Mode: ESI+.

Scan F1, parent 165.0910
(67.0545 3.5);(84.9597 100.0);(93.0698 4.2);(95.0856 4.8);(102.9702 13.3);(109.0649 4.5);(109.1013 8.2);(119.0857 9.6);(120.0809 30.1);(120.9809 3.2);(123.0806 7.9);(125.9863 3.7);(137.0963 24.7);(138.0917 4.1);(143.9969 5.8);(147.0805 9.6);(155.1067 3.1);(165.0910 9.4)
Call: Precursor loses CO to 137.0963. Fragments with one fitting formula: 137.0963 C9H13O+, 123.0806 C8H11O+, 120.0809 C8H10N+, 119.0857 C9H11+, 109.1013 C8H13+. Formula: undetermined. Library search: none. Eluted at 1.7 min.

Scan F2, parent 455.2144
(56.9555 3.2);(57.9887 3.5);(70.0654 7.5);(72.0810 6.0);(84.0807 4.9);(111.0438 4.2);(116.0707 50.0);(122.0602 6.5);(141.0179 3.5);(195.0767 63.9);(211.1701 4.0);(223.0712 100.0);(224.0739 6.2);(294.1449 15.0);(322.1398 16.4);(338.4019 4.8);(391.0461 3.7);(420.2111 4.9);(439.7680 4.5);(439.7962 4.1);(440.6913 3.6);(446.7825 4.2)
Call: Fragments with one fitting formula: 122.0602 C7H8NO+, 116.0707 C5H10NO2+, 72.0810 C4H10N+, 70.0654 C4H8N+. Formula: undetermined. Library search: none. Eluted at 1.7 min.

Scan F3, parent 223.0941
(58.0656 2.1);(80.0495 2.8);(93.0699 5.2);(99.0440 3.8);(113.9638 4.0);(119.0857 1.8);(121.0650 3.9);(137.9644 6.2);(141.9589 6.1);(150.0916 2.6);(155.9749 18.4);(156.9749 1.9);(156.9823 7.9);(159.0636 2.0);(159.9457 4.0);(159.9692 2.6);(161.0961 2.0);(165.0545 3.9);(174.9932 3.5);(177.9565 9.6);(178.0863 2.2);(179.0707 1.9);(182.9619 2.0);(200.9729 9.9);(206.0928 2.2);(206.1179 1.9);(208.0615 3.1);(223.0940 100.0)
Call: Likely inorganic or metal-containing ion. This scan alone may not settle the call. Eluted at 1.7 min.

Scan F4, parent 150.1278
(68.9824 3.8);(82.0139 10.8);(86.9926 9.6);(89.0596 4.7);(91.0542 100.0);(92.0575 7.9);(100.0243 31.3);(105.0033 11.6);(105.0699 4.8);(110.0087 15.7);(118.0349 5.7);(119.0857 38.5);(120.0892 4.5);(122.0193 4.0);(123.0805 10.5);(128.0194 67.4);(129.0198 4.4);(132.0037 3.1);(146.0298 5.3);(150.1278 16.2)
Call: Composition C10H16N+; not identified further. Eluted at 1.7 min.

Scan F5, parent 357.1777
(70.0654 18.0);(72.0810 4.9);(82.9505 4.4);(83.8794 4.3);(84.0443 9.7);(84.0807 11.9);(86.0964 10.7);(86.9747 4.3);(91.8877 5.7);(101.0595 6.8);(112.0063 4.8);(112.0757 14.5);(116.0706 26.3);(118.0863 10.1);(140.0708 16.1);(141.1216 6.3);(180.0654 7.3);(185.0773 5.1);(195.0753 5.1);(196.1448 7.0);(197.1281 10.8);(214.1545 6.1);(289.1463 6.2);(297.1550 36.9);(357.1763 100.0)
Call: Fragments with one fitting formula: 140.0708 C7H10NO2+, 118.0863 C5H12NO2+, 116.0706 C5H10NO2+, 112.0757 C6H10NO+, 101.0595 C5H9O2+, 86.0964 C5H12N+, 84.0807 C5H10N+, 84.0443 C4H6NO+, 72.0810 C4H10N+, 70.0654 C4H8N+. Formula: undetermined. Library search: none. Eluted at 1.8 min.

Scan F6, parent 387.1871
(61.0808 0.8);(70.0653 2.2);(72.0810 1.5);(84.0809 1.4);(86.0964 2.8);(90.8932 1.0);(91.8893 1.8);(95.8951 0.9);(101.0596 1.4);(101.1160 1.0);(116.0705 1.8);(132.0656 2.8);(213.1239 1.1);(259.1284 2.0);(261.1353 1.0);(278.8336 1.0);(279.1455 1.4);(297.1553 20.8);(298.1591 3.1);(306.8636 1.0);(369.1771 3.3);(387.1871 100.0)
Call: Best ion formula, uncertain: C16H27N4O7+. Eluted at 1.8 min.
Peak formulas, by exact mass: 70.0653 C4H8N+; 72.0810 C4H10N+; 84.0809 C5H10N+; 86.0964 C5H12N+; 101.0596 C5H9O2+; 116.0705 C5H10NO2+; 132.0656 C5H10NO3+; 213.1239 C10H17N2O3+; 259.1284 C11H19N2O5+; 261.1353 C13H17N4O2+; 279.1455 C13H19N4O3+; 297.1553 C13H21N4O4+ (loss of C3H6O3); 369.1771 C16H25N4O6+ (loss of H2O); 387.1871 C16H27N4O7+ precursor

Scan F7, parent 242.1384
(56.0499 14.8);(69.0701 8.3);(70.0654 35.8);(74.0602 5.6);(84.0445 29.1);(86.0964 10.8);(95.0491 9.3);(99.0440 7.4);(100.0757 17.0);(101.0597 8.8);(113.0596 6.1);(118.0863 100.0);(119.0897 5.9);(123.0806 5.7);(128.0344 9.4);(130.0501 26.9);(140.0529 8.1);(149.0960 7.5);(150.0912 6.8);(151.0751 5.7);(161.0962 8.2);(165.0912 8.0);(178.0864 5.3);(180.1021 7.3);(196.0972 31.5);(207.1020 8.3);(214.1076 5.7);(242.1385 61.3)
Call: Best ion formula, uncertain: C12H20NO4+. Eluted at 1.8 min.
Peak formulas, by exact mass: 56.0499 C3H6N+; 69.0701 C5H9+; 70.0654 C4H8N+; 74.0602 C3H8NO+; 84.0445 C4H6NO+; 86.0964 C5H12N+; 95.0491 C6H7O+; 99.0440 C5H7O2+; 100.0757 C5H10NO+; 101.0597 C5H9O2+; 113.0596 C6H9O2+; 118.0863 C5H12NO2+; 123.0806 C8H11O+; 128.0344 C5H6NO3+; 130.0501 C5H8NO3+; 149.0960 C10H13O+ (loss of C2H7NO3); 150.0912 C9H12NO+ (loss of C3H8O3); 151.0751 C9H11O2+ (loss of C3H9NO2); 161.0962 C11H13O+ (loss of CH7NO3); 165.0912 C10H13O2+ (loss of C2H7NO2); 178.0864 C10H12NO2+ (loss of C2H8O2); 180.1021 C10H14NO2+ (loss of C2H6O2); 196.0972 C10H14NO3+ (loss of C2H6O); 207.1020 C12H15O3+ (loss of H2O + NH3); 214.1076 C10H16NO4+ (loss of C2H4); 242.1385 C12H20NO4+ precursor

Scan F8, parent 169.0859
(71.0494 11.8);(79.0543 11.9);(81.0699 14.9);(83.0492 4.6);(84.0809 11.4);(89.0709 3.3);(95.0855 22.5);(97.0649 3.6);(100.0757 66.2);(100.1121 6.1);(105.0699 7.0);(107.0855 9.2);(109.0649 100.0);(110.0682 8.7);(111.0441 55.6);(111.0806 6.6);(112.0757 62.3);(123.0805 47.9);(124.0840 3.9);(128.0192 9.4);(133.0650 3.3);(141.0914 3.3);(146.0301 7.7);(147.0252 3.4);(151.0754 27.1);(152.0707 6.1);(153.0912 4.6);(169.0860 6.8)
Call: Precursor loses H2O to 151.0754, CH2O2 to 123.0805, C2H4O2 to 109.0649, C2H2O3 to 95.0855. Fragments with one fitting formula: 151.0754 C9H11O2+, 123.0805 C8H11O+, 112.0757 C6H10NO+, 111.0806 C7H11O+, 111.0441 C6H7O2+, 109.0649 C7H9O+, 107.0855 C8H11+, 105.0699 C8H9+, 100.0757 C5H10NO+, 95.0855 C7H11+, 81.0699 C6H9+, 79.0543 C6H7+, 71.0494 C4H7O+. Formula: undetermined. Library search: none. Eluted at 1.8 min.

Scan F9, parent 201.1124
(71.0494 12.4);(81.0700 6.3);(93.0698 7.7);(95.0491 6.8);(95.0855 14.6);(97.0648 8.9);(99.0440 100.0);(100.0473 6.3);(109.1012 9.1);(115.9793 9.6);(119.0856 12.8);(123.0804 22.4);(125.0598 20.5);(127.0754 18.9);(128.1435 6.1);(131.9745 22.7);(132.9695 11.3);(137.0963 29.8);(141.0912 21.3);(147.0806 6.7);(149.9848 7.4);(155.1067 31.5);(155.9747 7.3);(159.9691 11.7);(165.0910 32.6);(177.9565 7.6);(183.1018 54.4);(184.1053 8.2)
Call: Ion C10H17O4+, likely [M+H]+ of C10H16O4; structure open. Eluted at 1.8 min.
Possible structures for C10H16O4 [M+H]+ (probability): 6,9-dioxo-decanoic acid, CC(=O)CCC(=O)CCCCC(=O)O, p=0.31; other, p=0.69
Peak formulas, by exact mass: 71.0494 C4H7O+; 81.0700 C6H9+; 93.0698 C7H9+; 95.0491 C6H7O+; 95.0855 C7H11+; 97.0648 C6H9O+; 99.0440 C5H7O2+; 109.1012 C8H13+ (loss of C2H4O4); 119.0856 C9H11+ (loss of CH6O4); 123.0804 C8H11O+ (loss of C2H6O3); 125.0598 C7H9O2+ (loss of C3H8O2); 127.0754 C7H11O2+ (loss of C3H6O2); 137.0963 C9H13O+ (loss of CH2O2 + H2O); 141.0912 C8H13O2+ (loss of C2H4O2); 147.0806 C10H11O+ (loss of 3 H2O); 155.1067 C9H15O2+ (loss of CH2O2); 165.0910 C10H13O2+ (loss of 2 H2O); 183.1018 C10H15O3+ (loss of H2O)

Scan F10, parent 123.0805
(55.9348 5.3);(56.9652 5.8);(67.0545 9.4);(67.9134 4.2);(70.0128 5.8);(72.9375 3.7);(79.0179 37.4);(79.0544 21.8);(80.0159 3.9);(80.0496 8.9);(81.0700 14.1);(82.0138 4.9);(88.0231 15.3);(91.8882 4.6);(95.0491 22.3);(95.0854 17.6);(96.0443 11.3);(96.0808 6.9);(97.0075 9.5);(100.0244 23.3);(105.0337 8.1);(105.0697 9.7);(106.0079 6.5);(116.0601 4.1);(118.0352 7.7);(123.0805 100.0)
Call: Ion C8H11O+, likely [M+H]+ of C8H10O; structure open. Eluted at 1.8 min.

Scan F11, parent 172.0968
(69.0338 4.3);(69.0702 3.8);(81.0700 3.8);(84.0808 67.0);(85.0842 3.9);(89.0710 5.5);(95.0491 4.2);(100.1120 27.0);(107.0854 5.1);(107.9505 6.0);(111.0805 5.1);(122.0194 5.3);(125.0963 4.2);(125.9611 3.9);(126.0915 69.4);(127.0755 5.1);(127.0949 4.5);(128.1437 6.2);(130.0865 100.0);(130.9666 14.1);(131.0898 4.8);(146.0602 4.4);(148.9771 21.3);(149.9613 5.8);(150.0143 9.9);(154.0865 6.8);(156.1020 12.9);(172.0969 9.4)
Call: Ion C8H14NO3+, likely [M+H]+ of C8H13NO3; structure open. Eluted at 1.9 min.
Peak formulas, by exact mass: 69.0338 C4H5O+; 84.0808 C5H10N+ (loss of C3H4O3); 95.0491 C6H7O+ (loss of C2H7NO2); 100.1120 C6H14N+ (loss of C2O3); 111.0805 C7H11O+ (loss of CH3NO2); 126.0915 C7H12NO+ (loss of CH2O2); 127.0755 C7H11O2+ (loss of CH3NO); 130.0865 C6H12NO2+ (loss of C2H2O); 154.0865 C8H12NO2+ (loss of H2O); 172.0969 C8H14NO3+ precursor

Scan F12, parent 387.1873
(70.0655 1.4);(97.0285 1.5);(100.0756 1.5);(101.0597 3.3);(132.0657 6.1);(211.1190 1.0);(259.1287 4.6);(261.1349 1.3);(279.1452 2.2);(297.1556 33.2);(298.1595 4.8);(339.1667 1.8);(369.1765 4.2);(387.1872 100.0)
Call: Best ion formula, uncertain: C16H27N4O7+. Eluted at 2.0 min.
Peak formulas, by exact mass: 70.0655 C4H8N+; 97.0285 C5H5O2+; 100.0756 C5H10NO+; 101.0597 C5H9O2+; 132.0657 C5H10NO3+; 259.1287 C11H19N2O5+; 279.1452 C13H19N4O3+; 297.1556 C13H21N4O4+ (loss of C3H6O3); 339.1667 C15H23N4O5+ (loss of CH4O2); 369.1765 C16H25N4O6+ (loss of H2O); 387.1872 C16H27N4O7+ precursor

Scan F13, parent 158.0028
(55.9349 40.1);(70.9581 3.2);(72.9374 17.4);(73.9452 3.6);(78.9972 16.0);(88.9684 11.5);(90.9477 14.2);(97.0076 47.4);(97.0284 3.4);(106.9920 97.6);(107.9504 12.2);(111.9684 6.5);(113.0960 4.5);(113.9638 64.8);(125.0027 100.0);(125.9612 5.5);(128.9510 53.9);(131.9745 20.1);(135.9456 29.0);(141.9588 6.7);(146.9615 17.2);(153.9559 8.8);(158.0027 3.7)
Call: Probably not a sample metabolite as such: iron adduct ion, FeC5H10O2+. This scan alone may not settle the call. Eluted at 2.0 min.

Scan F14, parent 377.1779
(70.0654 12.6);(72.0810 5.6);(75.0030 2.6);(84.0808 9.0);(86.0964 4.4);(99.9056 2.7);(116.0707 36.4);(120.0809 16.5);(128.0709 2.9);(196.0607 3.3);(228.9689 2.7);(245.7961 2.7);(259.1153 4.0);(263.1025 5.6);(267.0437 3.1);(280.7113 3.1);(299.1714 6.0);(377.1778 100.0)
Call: Fragments with one fitting formula: 128.0709 C6H10NO2+, 120.0809 C8H10N+, 116.0707 C5H10NO2+, 86.0964 C5H12N+, 84.0808 C5H10N+, 72.0810 C4H10N+, 70.0654 C4H8N+. Formula: undetermined. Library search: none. Eluted at 2.0 min.

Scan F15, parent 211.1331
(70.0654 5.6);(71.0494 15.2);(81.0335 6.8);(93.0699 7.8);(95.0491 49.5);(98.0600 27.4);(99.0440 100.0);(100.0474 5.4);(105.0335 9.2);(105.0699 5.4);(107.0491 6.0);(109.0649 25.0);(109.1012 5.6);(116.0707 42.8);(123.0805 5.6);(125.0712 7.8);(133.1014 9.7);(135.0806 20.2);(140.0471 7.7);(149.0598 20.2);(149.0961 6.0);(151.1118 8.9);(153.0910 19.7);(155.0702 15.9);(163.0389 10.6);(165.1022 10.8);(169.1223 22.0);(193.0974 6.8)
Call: Ion C12H19O3+, likely [M+H]+ of C12H18O3; structure open. Eluted at 2.1 min.
Peak formulas, by exact mass: 71.0494 C4H7O+; 81.0335 C5H5O+; 93.0699 C7H9+; 95.0491 C6H7O+; 99.0440 C5H7O2+; 105.0335 C7H5O+; 105.0699 C8H9+; 107.0491 C7H7O+; 109.0649 C7H9O+; 109.1012 C8H13+; 123.0805 C8H11O+ (loss of C4H8O2); 133.1014 C10H13+ (loss of C2H6O3); 135.0806 C9H11O+ (loss of C3H8O2); 149.0598 C9H9O2+ (loss of C3H10O); 149.0961 C10H13O+ (loss of C2H6O2); 151.1118 C10H15O+ (loss of C2H4O2); 153.0910 C9H13O2+ (loss of C3H6O); 155.0702 C8H11O3+ (loss of C4H8); 169.1223 C10H17O2+ (loss of C2H2O)

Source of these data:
Organism or sample type: Homo sapiens
Acquired on: Q Exactive
Preparation in this study: Stool extracts, untargeted LC-MS/MS on a Q Exactive, positive mode, 2 µL injection; samples run in two plates with blanks and QC mixes.
Material: stool
Method: positive mode, Q Exactive
Clinical group: schizophrenia
Project: Schizophrenia and aging study
Accession: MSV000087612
